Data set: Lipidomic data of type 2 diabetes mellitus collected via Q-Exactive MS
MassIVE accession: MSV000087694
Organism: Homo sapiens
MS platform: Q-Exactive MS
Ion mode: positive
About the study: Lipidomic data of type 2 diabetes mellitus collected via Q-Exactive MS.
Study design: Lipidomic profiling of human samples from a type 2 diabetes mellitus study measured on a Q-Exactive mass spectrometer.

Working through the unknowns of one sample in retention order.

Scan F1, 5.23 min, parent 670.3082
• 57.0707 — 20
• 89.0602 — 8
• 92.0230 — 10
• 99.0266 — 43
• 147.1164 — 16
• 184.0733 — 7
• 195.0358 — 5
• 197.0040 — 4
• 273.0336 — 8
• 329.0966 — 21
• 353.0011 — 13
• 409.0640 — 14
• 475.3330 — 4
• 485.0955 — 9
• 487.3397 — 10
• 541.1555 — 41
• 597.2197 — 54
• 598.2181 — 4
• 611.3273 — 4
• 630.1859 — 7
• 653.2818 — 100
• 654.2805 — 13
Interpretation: By mass alone: 89.0602 C4H9O2+. Formula: undetermined. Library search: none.

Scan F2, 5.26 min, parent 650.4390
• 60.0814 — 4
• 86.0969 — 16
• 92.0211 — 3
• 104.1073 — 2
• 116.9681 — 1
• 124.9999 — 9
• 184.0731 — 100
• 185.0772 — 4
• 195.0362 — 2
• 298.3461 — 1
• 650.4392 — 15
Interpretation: Tentatively the lipid PC 25:1;O (C33H65NO9P, [M]+). (p = 0.70).
Peak assignments: 86.0969 C5H12N+ | 124.9999 C2H6O4P+ | 184.0731 C5H15NO4P+ | 650.4392 precursor

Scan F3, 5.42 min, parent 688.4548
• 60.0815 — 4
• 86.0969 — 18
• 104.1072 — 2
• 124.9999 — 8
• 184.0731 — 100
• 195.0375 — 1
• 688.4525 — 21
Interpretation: Ion formula probably C36H67NO9P+. (p = 0.88).
Peak assignments: 86.0969 C5H12N+ | 124.9999 C2H6O4P+ | 184.0731 C5H15NO4P+ | 688.4525 precursor

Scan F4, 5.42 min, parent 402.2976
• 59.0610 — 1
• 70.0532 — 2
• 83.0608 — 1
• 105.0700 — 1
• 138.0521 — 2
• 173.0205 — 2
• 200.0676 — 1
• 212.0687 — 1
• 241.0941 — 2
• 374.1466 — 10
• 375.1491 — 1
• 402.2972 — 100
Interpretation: The ion is C23H41NNaO3+. This ion alone may not settle the call.

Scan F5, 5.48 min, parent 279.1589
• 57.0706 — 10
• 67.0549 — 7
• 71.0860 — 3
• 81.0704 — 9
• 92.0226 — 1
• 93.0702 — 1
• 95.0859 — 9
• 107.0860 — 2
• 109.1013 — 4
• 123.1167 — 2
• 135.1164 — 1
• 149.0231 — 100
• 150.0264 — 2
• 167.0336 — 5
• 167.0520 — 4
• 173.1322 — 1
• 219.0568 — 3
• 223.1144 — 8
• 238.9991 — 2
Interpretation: Tentatively Dibutyl phthalate, CCCCOC(=O)c1ccccc1C(=O)OCCCC or a related isomer (C16H22O4, [M+H]+). (p = 0.65).
Chance of each structure for C16H22O4 [M+H]+: 0.65 Dibutyl phthalate, CCCCOC(=O)c1ccccc1C(=O)OCCCC | 0.08 Diisobutyl phthalate, CC(C)COC(=O)c1ccccc1C(=O)OCC(C)C | 0.27 other
Peak assignments: 57.0706 C4H9+ | 67.0549 C5H7+ | 81.0704 C6H9+ | 95.0859 C7H11+ | 109.1013 C8H13+ | 149.0231 C8H5O3+ | 167.0336 C8H7O4+

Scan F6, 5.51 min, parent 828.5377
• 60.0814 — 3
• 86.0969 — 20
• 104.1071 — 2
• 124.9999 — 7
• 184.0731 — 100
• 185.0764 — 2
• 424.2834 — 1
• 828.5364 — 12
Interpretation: Ion formula probably C44H79NO11P+. Class: Glycerophospholipids. (p = 0.87).
Peak assignments: 86.0969 C5H12N+ | 124.9999 C2H6O4P+ | 184.0731 C5H15NO4P+ | 828.5364 precursor

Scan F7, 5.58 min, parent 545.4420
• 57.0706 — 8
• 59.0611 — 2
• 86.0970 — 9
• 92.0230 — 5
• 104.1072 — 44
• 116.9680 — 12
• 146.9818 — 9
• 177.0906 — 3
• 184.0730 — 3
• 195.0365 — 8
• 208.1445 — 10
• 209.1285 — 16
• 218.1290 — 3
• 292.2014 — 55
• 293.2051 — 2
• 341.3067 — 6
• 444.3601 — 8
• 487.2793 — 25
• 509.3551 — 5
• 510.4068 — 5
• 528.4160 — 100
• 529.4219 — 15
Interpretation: By mass alone: 104.1072 C5H14NO+, 86.0970 C5H12N+. Possible markers: 104.1072 (choline). Formula: undetermined. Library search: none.

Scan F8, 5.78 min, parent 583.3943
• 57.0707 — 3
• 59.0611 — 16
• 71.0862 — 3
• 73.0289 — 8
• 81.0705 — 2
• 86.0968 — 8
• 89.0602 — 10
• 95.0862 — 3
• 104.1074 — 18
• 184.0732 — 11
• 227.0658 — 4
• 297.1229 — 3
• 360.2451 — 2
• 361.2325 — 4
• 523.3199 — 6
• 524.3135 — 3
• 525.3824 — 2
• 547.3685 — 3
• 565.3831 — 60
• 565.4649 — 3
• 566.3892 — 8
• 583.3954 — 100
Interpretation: By mass alone: 104.1074 C5H14NO+, 89.0602 C4H9O2+, 86.0968 C5H12N+, 73.0289 C3H5O2+. Possible markers: 104.1074 (choline), 89.0602 (polyethylene glycol unit). Formula: undetermined. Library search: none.

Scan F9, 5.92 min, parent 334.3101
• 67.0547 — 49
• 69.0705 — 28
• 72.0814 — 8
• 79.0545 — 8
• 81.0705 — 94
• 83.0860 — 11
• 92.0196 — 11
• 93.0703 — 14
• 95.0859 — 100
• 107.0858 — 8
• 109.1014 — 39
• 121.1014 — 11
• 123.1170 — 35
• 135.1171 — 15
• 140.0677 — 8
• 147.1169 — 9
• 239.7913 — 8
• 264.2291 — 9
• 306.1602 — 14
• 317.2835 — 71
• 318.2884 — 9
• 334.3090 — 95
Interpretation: Mass differences fit NH3 to 317.2835. By mass alone: 147.1169 C11H15+, 135.1171 C10H15+, 123.1170 C9H15+, 121.1014 C9H13+, 109.1014 C8H13+, 107.0858 C8H11+, 95.0859 C7H11+, 93.0703 C7H9+, 83.0860 C6H11+, 81.0705 C6H9+, 79.0545 C6H7+, 72.0814 C4H10N+, 69.0705 C5H9+, 67.0547 C5H7+. Formula: undetermined. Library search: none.

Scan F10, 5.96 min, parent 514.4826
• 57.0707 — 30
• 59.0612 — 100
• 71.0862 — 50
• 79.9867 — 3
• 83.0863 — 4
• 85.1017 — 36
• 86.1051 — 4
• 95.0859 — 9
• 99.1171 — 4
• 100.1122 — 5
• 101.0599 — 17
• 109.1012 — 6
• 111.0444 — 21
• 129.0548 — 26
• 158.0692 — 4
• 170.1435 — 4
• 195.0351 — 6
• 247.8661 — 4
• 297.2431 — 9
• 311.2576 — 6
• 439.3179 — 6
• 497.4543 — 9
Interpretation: Likely formula C31H60O4 ([M+NH4]+, ion C31H64NO4+). (p = 0.93).
Chance of each structure for C31H60O4 [M+NH4]+: 0.11 1-O-dodecyl 6-O-tridecyl hexanedioate, CCCCCCCCCCCCCOC(=O)CCCCC(=O)OCCCCCCCCCCCC | 0.04 CC(C)CCCCCCCCCCOC(=O)CCCCC(=O)OCCCCCCCCCC(C)C (in silico) | 0.85 other
Peak assignments: 57.0707 C4H9+ | 71.0862 C5H11+ | 85.1017 C6H13+ | 95.0859 C7H11+ | 99.1171 C7H15+ | 101.0599 C5H9O2+ | 109.1012 C8H13+ | 111.0444 C6H7O2+ | 129.0548 C6H9O3+

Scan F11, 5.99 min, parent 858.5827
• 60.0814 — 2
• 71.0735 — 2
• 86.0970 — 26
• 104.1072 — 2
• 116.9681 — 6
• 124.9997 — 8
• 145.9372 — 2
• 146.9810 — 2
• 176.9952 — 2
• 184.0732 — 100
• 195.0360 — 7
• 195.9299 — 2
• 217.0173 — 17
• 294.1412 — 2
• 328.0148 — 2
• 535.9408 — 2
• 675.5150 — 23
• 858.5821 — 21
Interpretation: Likely formula C46H84NO11P ([M+H]+, ion C46H85NO11P+). (p = 0.76).
Chance of each structure for C46H84NO11P [M+H]+: 0.05 CCC=CCC(C=CC1C2CC(OO2)C1CC=CCCCC(=O)OC(COCCCCCCCCCCCCCCCCCC)COP(=O)([O-])OCC[N+](C)(C)C)OO | 0.04 CCCCCCCCCCCCCCCCCC(=O)OCC(COP(=O)([O-])OCC[N+](C)(C)C)OC(=O)CCCC=CCC1C(O)CC(=O)C1C=CC(O)CCCCC | 0.91 other
Peak assignments: 86.0970 C5H12N+ | 124.9997 C2H6O4P+ | 184.0732 C5H15NO4P+ | 675.5150 C41H72O5P+ | 858.5821 precursor

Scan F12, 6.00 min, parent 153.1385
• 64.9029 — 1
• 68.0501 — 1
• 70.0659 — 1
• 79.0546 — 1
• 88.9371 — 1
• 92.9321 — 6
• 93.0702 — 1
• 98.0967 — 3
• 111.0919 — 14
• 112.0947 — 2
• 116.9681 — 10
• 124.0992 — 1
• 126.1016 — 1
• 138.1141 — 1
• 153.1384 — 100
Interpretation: The ion is C9H17N2+.

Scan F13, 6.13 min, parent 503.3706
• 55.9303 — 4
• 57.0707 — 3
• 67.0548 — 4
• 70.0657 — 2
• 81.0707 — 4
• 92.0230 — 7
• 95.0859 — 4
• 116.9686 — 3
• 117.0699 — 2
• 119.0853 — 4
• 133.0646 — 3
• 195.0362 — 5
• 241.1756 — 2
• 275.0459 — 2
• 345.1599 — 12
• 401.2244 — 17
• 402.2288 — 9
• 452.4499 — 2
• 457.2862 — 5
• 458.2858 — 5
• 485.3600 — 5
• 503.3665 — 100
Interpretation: By mass alone: 117.0699 C9H9+, 95.0859 C7H11+, 70.0657 C4H8N+, 67.0548 C5H7+. Formula: undetermined. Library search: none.

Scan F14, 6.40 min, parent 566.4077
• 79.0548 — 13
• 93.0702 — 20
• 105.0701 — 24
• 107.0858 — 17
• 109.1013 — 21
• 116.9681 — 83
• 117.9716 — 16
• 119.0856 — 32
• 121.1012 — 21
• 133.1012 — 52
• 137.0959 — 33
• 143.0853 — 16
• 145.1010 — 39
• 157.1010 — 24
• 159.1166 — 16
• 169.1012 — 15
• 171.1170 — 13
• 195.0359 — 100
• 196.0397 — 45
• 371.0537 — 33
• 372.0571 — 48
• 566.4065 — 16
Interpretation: By mass alone: 171.1170 C13H15+, 169.1012 C13H13+, 133.1012 C10H13+, 121.1012 C9H13+, 119.0856 C9H11+, 109.1013 C8H13+, 107.0858 C8H11+, 105.0701 C8H9+, 93.0702 C7H9+, 79.0548 C6H7+. Formula: undetermined. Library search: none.

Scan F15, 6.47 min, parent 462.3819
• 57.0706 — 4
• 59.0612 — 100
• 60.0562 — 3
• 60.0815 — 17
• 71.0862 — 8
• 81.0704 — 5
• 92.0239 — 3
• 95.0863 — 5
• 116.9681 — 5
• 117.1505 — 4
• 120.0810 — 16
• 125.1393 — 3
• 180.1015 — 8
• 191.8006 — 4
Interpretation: By mass alone: 120.0810 C8H10N+, 95.0863 C7H11+, 81.0704 C6H9+, 71.0862 C5H11+. Possible markers: 120.0810 (phenylalanine immonium). Formula: undetermined. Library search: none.

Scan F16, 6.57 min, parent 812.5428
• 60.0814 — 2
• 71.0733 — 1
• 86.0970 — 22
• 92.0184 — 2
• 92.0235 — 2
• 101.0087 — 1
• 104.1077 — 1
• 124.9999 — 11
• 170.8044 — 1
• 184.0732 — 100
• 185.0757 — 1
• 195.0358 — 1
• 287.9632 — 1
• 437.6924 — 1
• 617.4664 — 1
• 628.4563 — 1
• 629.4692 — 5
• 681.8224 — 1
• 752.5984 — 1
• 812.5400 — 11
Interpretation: Likely formula C44H78NO10P ([M+H]+, ion C44H79NO10P+). (p = 0.71).
Peak assignments: 86.0970 C5H12N+ | 124.9999 C2H6O4P+ | 184.0732 C5H15NO4P+ | 629.4692 C39H66O4P+ | 812.5400 precursor

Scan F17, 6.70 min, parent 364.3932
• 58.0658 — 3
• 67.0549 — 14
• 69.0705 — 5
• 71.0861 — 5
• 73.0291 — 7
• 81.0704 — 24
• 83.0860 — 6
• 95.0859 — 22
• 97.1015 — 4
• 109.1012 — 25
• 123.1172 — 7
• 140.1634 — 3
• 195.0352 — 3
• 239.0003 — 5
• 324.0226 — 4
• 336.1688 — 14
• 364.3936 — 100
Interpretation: Ion formula probably C25H50N+. This ion alone may not settle the call. (p = 0.53).
Peak assignments: 58.0658 C3H8N+ | 67.0549 C5H7+ | 69.0705 C5H9+ | 71.0861 C5H11+ | 81.0704 C6H9+ | 83.0860 C6H11+ | 95.0859 C7H11+ | 97.1015 C7H13+ | 109.1012 C8H13+ | 123.1172 C9H15+ | 364.3936 precursor

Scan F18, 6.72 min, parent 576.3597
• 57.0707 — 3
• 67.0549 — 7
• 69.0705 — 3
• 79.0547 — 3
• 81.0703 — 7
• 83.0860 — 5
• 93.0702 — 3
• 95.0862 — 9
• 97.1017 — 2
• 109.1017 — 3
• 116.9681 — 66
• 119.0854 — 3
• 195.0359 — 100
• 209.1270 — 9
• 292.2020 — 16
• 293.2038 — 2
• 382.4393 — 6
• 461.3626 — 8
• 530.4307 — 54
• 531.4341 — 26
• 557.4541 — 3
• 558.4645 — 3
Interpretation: By mass alone: 95.0862 C7H11+, 83.0860 C6H11+, 81.0703 C6H9+, 67.0549 C5H7+. Formula: undetermined. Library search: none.

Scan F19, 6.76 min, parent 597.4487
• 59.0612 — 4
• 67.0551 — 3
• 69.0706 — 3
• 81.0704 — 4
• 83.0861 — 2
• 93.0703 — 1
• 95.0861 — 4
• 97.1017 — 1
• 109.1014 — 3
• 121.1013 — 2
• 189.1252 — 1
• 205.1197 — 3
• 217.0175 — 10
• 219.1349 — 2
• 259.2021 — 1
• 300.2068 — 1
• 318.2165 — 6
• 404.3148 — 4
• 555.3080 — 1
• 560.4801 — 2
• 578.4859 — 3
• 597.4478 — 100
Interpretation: The ion is C36H62NaO5+. This ion alone may not settle the call. (p = 0.91).
Peak assignments: 67.0551 C5H7+ | 69.0706 C5H9+ | 81.0704 C6H9+ | 83.0861 C6H11+ | 93.0703 C7H9+ | 95.0861 C7H11+ | 97.1017 C7H13+ | 109.1014 C8H13+ | 121.1013 C9H13+ | 189.1252 C11H18NaO+ | 205.1197 C11H18NaO2+ | 300.2068 C18H29NaO2+• | 597.4478 precursor

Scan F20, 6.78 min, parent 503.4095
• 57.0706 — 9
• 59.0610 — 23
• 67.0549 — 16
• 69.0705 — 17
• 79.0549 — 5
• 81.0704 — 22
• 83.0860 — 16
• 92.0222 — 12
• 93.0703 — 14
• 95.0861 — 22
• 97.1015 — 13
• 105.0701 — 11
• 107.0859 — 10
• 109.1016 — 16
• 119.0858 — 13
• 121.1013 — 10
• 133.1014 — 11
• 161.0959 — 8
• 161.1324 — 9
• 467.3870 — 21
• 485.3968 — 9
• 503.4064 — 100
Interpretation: By mass alone: 161.1324 C12H17+, 133.1014 C10H13+, 121.1013 C9H13+, 119.0858 C9H11+, 109.1016 C8H13+, 107.0859 C8H11+, 105.0701 C8H9+, 97.1015 C7H13+, 95.0861 C7H11+, 93.0703 C7H9+, 83.0860 C6H11+, 81.0704 C6H9+, 79.0549 C6H7+, 69.0705 C5H9+, 67.0549 C5H7+, 59.0610 C2H7N2+. Formula: undetermined. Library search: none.

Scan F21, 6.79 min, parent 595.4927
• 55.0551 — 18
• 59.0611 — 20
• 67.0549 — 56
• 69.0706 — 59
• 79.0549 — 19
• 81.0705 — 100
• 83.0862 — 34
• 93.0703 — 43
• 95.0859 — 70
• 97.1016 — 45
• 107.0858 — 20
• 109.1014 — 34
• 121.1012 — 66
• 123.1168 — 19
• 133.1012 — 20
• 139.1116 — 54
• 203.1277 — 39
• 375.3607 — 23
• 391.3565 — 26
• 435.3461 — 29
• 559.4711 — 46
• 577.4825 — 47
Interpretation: Ion formula probably C36H67O6+. (p = 0.88).
Peak assignments: 55.0551 C4H7+ | 67.0549 C5H7+ | 69.0706 C5H9+ | 79.0549 C6H7+ | 81.0705 C6H9+ | 83.0862 C6H11+ | 93.0703 C7H9+ | 95.0859 C7H11+ | 97.1016 C7H13+ | 107.0858 C8H11+ | 109.1014 C8H13+ | 121.1012 C9H13+ | 123.1168 C9H15+ | 133.1012 C10H13+ | 139.1116 C9H15O+ | 203.1277 C10H19O4+ | 577.4825 C36H65O5+

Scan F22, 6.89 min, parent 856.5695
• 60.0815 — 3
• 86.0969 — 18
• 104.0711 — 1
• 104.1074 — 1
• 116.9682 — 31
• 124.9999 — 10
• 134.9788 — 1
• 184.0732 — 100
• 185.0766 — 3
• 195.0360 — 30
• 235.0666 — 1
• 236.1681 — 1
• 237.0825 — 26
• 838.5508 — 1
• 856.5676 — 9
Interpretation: Ion formula probably C46H83NO11P+. Class: Glycerophospholipids. (p = 0.78).
Chance of each structure for C46H82NO11P [M+H]+: 0.10 CCCCCCCCC=CCCCCCCCC(=O)OCC(COP(=O)([O-])OCC[N+](C)(C)C)OC(=O)CCCC=CCC1C2CC(OO2)C1C=CC(O)CCCCC | 0.04 CCC=CCC(O)C=CC1C2CC(OO2)C1CC=CCCCC(=O)OC(COC(=O)CCCCCCCCCCCCCCCCC)COP(=O)([O-])OCC[N+](C)(C)C | 0.86 other
Peak assignments: 86.0969 C5H12N+ | 124.9999 C2H6O4P+ | 184.0732 C5H15NO4P+ | 856.5676 precursor
